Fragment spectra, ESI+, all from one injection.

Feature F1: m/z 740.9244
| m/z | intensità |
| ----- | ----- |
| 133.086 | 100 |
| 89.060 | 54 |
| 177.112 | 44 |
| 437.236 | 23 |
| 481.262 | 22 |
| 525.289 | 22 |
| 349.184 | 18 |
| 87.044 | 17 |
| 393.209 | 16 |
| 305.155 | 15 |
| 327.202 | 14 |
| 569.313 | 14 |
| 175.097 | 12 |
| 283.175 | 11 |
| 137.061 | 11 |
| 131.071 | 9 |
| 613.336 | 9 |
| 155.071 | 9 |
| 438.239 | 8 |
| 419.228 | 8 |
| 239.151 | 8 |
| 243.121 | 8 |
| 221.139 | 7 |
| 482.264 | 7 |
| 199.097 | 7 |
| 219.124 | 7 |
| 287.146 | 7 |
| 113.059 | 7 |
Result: Small ions: 131.071 C6H11O3+, 89.060 C4H9O2+, 87.044 C4H7O2+. No confident formula. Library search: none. Observed at 251 s.

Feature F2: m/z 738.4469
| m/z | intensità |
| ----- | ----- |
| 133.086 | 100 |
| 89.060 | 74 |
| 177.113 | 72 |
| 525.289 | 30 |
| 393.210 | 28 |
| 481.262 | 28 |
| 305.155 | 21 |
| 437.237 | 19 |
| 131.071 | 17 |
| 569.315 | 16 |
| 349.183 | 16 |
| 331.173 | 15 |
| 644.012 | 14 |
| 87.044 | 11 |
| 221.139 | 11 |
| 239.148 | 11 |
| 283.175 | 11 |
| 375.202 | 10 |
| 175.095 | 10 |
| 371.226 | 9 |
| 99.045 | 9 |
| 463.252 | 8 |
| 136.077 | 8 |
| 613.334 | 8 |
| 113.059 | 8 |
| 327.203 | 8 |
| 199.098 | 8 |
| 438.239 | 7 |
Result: Small ions: 136.077 C8H10NO+, 89.060 C4H9O2+, 87.044 C4H7O2+. No confident formula. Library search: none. Observed at 252 s.

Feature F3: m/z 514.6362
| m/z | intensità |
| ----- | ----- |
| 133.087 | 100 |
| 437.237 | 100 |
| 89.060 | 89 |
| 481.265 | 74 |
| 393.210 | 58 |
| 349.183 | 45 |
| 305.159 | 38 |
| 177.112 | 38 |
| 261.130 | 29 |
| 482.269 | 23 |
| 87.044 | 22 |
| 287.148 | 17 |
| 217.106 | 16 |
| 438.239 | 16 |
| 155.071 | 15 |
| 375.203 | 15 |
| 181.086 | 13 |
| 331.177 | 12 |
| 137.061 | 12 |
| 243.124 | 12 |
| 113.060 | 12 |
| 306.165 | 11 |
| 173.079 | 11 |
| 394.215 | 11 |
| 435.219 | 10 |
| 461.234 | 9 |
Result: Small ions: 89.060 C4H9O2+, 87.044 C4H7O2+. No confident formula. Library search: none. Observed at 253 s.

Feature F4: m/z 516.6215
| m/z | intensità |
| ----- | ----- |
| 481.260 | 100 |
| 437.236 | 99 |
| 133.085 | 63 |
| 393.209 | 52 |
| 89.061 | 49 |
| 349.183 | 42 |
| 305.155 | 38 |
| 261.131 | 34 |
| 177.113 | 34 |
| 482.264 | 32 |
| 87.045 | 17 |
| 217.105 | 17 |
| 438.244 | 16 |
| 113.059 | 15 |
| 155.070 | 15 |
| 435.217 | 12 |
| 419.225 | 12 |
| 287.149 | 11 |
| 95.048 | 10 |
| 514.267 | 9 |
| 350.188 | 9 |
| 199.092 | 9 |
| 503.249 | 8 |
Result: Small ions: 89.061 C4H9O2+, 87.045 C4H7O2+. No confident formula. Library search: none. Observed at 253 s.

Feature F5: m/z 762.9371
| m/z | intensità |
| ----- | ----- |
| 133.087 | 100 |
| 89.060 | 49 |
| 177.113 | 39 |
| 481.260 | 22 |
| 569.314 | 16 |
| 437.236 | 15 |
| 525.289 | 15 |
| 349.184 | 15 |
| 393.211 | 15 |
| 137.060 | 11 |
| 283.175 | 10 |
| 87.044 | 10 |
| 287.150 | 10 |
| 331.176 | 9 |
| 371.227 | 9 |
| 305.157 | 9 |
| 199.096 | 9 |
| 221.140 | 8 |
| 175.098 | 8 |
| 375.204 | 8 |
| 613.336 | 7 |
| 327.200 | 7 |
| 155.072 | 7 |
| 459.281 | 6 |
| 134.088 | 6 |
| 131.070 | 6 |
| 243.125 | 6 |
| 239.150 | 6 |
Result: Small ions: 133.087 C6H13O3+, 89.060 C4H9O2+, 87.044 C4H7O2+. No confident formula. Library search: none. Observed at 253 s.

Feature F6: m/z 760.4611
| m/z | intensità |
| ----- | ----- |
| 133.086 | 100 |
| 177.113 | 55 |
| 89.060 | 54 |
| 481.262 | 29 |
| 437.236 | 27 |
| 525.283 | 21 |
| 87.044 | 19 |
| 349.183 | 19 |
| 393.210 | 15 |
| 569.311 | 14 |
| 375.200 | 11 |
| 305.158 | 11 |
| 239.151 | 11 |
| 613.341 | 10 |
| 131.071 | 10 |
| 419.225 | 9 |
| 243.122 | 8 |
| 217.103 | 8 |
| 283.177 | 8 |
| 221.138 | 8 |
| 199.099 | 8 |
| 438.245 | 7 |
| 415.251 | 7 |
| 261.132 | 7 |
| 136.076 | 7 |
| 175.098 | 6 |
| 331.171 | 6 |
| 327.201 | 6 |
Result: Small ions: 131.071 C6H11O3+, 89.060 C4H9O2+, 87.044 C4H7O2+. No confident formula. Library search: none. Observed at 253 s.

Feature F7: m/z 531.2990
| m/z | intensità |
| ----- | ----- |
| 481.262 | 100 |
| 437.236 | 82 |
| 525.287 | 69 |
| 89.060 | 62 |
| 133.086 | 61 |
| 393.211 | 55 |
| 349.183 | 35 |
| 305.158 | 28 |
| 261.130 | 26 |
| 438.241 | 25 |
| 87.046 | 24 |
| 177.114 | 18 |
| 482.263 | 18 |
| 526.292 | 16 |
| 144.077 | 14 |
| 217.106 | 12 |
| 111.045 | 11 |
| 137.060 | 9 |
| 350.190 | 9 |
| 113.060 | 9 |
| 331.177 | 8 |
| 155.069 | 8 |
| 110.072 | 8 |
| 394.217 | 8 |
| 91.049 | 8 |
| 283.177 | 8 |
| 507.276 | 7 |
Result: Small ions: 111.045 C6H7O2+, 89.060 C4H9O2+. No confident formula. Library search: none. Observed at 254 s.

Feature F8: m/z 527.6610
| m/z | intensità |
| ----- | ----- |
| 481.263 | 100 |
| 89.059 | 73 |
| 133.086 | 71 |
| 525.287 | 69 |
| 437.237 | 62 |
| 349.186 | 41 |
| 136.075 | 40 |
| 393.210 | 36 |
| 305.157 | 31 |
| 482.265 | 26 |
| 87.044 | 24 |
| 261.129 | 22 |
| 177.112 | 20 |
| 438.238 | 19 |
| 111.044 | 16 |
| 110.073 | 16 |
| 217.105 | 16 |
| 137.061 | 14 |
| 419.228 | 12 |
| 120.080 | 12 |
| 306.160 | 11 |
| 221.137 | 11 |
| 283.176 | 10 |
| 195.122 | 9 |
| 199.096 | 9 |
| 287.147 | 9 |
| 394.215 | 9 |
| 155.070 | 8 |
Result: Small ions: 89.059 C4H9O2+, 87.044 C4H7O2+. No confident formula. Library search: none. Observed at 255 s.

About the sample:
Organism: Homo sapiens
Acquired on: maXis
Preparation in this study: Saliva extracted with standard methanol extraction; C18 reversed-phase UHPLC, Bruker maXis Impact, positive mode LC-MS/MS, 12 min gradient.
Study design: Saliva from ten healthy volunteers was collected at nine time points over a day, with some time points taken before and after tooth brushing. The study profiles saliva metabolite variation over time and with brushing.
Method: Vials
Time: time point 2
Material: saliva
Extract: methanol
Project: SEED - Saliva Metabolomics
Tags: SEED, Saliva
Repository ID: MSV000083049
